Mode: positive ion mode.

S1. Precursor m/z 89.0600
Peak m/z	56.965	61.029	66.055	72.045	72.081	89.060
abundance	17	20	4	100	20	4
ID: Composition C4H9O2+; not identified further. This scan alone may not settle the call. Some main peaks are unassigned, so the spectrum may be mixed. It comes off at 106 s.

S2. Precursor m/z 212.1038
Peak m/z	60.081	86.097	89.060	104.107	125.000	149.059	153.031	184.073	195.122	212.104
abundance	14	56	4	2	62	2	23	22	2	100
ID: Likely 2-[ethoxy(hydroxy)phosphoryl]oxyethyl-trimethylazanium, CCOP(=O)(O)OCC[N+](C)(C)C (C7H19NO4P, [M]+). It comes off at 109 s.
Possible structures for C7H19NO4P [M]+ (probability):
2-[ethoxy(hydroxy)phosphoryl]oxyethyl-trimethylazanium, CCOP(=O)(O)OCC[N+](C)(C)C 0.79
other 0.21

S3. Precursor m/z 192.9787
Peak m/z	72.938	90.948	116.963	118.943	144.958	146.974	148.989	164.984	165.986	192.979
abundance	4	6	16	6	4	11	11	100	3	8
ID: Likely inorganic or metal-containing ion. It comes off at 110 s.

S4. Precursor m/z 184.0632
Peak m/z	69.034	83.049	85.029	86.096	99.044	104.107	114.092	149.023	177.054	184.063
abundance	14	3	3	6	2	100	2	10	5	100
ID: [M+H]+ of C5H13NO4S; best candidate, uncertain: choline sulfate, C[N+](C)(C)CCOS(=O)(=O)[O-]. Likely class: Organic sulfuric acids and derivatives. It comes off at 111 s.
Possible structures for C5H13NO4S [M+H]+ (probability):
choline sulfate, C[N+](C)(C)CCOS(=O)(=O)[O-] 0.70
other 0.30

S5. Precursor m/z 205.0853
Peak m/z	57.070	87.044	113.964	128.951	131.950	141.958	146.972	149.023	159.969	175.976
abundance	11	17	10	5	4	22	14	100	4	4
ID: Likely Monobutyl phthalate, CCCCOC(=O)c1ccccc1C(=O)O (C12H14O4, [M+H-H2O]+). Likely class: Benzene and substituted derivatives. It comes off at 111 s.
Possible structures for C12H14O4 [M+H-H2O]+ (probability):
Monobutyl phthalate, CCCCOC(=O)c1ccccc1C(=O)O 0.75
other 0.25

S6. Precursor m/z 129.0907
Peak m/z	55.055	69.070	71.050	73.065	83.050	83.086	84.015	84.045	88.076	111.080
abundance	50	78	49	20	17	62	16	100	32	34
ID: Likely formula C7H12O2 ([M+H]+, ion C7H13O2+). It comes off at 111 s.

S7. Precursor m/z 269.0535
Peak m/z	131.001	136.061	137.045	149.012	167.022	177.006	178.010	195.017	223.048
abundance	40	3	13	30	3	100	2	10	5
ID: Likely metal adduct ion. It comes off at 111 s.

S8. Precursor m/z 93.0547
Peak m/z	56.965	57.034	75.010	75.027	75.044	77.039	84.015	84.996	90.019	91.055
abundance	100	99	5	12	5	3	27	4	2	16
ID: Best ion formula, uncertain: C3H9O3+. This scan alone may not settle the call. Some main peaks are unassigned, so the spectrum may be mixed. It comes off at 112 s.

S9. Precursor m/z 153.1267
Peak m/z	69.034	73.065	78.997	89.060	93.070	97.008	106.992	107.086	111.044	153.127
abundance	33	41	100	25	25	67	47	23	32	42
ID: Likely formula C10H16O ([M+H]+, ion C10H17O+). Some main peaks are unassigned, so the spectrum may be mixed. It comes off at 112 s.

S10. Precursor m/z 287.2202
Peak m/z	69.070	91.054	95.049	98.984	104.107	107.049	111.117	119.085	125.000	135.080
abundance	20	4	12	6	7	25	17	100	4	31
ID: Likely 2,2,4-Trimethyl-1,3-pentadienol diisobutyrate, CC(C)C(=O)OCC(C)(C)C(OC(=O)C(C)C)C(C)C (C16H30O4, [M+H]+). It comes off at 113 s.
Possible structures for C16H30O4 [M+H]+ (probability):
2,2,4-Trimethyl-1,3-pentadienol diisobutyrate, CC(C)C(=O)OCC(C)(C)C(OC(=O)C(C)C)C(C)C 0.80
other 0.20

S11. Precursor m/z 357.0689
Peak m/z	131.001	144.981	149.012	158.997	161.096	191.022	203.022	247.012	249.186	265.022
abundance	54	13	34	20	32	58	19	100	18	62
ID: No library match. Ranked ion formulas (unconfirmed): C13H19NaO8P+ 0.09. It comes off at 113 s.

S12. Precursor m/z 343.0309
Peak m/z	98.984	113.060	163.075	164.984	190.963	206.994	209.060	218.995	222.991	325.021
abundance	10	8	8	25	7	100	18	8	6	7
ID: Best ion formula, uncertain: C8H18NaO9P2+. This ion alone may not settle the call. It comes off at 113 s.

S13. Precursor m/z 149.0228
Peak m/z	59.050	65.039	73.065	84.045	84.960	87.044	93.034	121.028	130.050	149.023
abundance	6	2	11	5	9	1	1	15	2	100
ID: Composition C8H5O3+; not identified further. May be an in-source fragment. It comes off at 114 s.

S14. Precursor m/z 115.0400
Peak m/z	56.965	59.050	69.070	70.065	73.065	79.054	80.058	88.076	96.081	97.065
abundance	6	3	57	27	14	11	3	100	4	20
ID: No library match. No formula scored well. It comes off at 115 s.

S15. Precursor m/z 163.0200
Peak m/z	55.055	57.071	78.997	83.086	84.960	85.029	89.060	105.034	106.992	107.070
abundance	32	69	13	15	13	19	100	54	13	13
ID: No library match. No formula scored well. It comes off at 115 s.

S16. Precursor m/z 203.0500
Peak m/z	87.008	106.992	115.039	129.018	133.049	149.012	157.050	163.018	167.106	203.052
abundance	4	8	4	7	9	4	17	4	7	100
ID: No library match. No formula scored well. Low-mass fragments fit 115.039 C5H7O3+, 87.008 C3H3O3+. It comes off at 116 s.

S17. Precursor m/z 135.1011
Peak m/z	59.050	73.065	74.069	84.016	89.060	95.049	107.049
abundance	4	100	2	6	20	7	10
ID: Likely 2-(2-Ethoxyethoxy)ethanol, CCOCCOCCO (C6H14O3, [M+H]+). Likely class: Organooxygen compounds. It comes off at 116 s.
Possible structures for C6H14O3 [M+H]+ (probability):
2-(2-Ethoxyethoxy)ethanol, CCOCCOCCO 0.79
other 0.21

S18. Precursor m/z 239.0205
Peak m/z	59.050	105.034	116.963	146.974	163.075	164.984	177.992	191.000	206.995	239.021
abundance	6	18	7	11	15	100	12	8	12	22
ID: Likely iron adduct ion: FeC6H15O6+. It comes off at 116 s.

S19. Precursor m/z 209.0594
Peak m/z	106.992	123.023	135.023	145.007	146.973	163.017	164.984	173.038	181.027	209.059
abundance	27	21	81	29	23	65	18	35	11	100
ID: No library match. Ranked ion formulas (unconfirmed): C14H9O2+ 0.79; C6H13N2O4S+ 0.19. Mass differences fit 2 H2O to 173.038, C2H6O to 163.017. It comes off at 117 s.

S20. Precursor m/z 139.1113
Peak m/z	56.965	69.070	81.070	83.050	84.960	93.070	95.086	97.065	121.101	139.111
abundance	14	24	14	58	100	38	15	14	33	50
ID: Composition C9H15O+; not identified further. It comes off at 117 s.
Possible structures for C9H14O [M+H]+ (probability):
Trans,cis-2,6-Nonadienal, CCC=CCCC=CC=O 0.14
7-methyloct-6-en-1-yn-3-ol, C#CC(O)CCC=C(C)C 0.05
CC(C)C1C=CC(=O)CC1 0.05
other 0.76

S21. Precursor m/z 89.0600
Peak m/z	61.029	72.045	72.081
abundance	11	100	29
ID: Composition C4H9O2+; not identified further. This scan alone may not settle the call. Some main peaks are unassigned, so the spectrum may be mixed. It comes off at 117 s.

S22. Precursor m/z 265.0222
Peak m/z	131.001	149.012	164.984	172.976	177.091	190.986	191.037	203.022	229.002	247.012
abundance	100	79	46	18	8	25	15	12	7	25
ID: Likely metal adduct ion. It comes off at 118 s.

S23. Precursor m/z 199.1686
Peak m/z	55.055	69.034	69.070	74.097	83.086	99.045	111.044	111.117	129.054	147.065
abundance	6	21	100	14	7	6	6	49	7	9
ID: Likely formula C12H22O2 ([M+H]+, ion C12H23O2+). It comes off at 118 s.

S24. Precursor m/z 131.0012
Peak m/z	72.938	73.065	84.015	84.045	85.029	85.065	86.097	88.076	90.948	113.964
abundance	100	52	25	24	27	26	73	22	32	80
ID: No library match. No formula scored well. It comes off at 119 s.

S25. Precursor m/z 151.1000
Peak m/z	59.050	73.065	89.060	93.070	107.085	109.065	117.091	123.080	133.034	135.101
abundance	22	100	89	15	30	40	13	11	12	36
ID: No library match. No formula scored well. Low-mass fragments fit 107.085 C8H11+, 93.070 C7H9+. It comes off at 120 s.

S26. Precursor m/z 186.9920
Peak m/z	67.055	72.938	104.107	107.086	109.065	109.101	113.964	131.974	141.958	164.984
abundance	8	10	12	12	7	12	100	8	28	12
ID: Likely inorganic or metal-containing ion. It comes off at 120 s.

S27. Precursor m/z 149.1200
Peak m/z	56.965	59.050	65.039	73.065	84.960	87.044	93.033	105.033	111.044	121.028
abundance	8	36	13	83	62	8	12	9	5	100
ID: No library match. No formula scored well. It comes off at 120 s.

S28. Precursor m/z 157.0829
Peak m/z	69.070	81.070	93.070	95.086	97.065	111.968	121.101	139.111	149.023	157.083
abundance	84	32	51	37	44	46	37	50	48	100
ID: Best ion formula, uncertain: C6H14NaO3+. This scan alone may not settle the call. It comes off at 121 s.

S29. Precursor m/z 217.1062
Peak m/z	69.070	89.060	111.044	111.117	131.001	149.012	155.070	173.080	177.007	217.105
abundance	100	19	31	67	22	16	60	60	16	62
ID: Likely formula C10H16O5 ([M+H]+, ion C10H17O5+). It comes off at 121 s.
Possible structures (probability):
Lactone G (AA-DEG), O=C1CCCCC(=O)OCCOCCO1 as [M+H]+ 0.30
bis(2-hydroxyethyl) hexanedioate, O=C(CCCCC(=O)OCCO)OCCO as [M+H-H2O]+ 0.10
6-[2-(2-hydroxyethoxy)ethoxy]-6-oxohexanoic acid, O=C(O)CCCCC(=O)OCCOCCO as [M+H-H2O]+ 0.03
other 0.57

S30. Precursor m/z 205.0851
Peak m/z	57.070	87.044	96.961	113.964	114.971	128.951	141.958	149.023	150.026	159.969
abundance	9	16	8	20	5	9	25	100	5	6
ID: Likely Monobutyl phthalate, CCCCOC(=O)c1ccccc1C(=O)O (C12H14O4, [M+H-H2O]+). Likely class: Benzene and substituted derivatives. It comes off at 121 s.
Possible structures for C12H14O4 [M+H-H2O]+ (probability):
Monobutyl phthalate, CCCCOC(=O)c1ccccc1C(=O)O 0.77
other 0.23

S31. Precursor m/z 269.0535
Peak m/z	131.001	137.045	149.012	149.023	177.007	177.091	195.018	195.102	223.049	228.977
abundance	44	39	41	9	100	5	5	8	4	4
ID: Likely metal adduct ion. This scan alone may not settle the call. It comes off at 122 s.

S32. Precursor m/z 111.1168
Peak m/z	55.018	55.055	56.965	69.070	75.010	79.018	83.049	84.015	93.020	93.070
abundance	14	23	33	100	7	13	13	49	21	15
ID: Best ion formula, uncertain: C8H15+. It comes off at 123 s.

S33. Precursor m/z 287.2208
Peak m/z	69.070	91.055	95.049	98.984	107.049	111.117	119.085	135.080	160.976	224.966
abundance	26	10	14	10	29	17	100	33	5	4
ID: Likely 2,2,4-Trimethyl-1,3-pentadienol diisobutyrate, CC(C)C(=O)OCC(C)(C)C(OC(=O)C(C)C)C(C)C (C16H30O4, [M+H]+). It comes off at 123 s.
Possible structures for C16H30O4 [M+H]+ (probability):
2,2,4-Trimethyl-1,3-pentadienol diisobutyrate, CC(C)C(=O)OCC(C)(C)C(OC(=O)C(C)C)C(C)C 0.81
other 0.19

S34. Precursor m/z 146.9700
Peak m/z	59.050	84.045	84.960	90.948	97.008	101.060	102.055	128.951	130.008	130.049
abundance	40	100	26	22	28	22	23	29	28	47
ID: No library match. No formula scored well. It comes off at 124 s.

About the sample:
Listed for the study as a whole: Bacteria, Fungi
Mass spectrometer: Q Exactive Plus
Run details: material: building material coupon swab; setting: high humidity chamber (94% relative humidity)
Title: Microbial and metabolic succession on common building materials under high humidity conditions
